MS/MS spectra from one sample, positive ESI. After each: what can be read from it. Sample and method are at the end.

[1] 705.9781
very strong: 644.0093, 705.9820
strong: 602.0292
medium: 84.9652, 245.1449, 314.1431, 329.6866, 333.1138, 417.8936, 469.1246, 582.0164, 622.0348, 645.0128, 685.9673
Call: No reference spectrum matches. No confident formula. Mass differences fit HF to 685.9673. Eluted at 2.0 min.

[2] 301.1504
very strong: 143.1169 [C7H15N2O+], 159.0910 [C10H11N2+]
strong: 121.0649 [C8H9O+], 129.0997, 132.0809 [C9H10N+], 144.0808 [C10H10N+], 152.9624, 187.0062, 301.1504 [precursor]
medium: 84.0814 [C5H10N+], 114.0561, 130.0633, 142.0677, 238.9989
Call: Likely formula C15H22N2O3 ([M+Na]+, ion C15H22N2NaO3+). Another ion of the same compound would help confirm this. Eluted at 2.9 min.

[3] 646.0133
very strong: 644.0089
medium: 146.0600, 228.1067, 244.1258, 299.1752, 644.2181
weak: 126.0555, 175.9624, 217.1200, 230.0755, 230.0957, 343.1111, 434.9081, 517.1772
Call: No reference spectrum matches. No confident formula. Low-mass fragments fit 126.0555 C6H8NO2+. Eluted at 2.2 min.

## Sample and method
Organism or sample type: Mus musculus
Instrument: maXis
Study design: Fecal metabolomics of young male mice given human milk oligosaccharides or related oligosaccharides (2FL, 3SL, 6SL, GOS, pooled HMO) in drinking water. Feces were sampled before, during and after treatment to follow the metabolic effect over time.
Treatment stage: Treatment
Treatment: 3SL in drinking water
Time: day of treatment: d5
Material: feces
Method: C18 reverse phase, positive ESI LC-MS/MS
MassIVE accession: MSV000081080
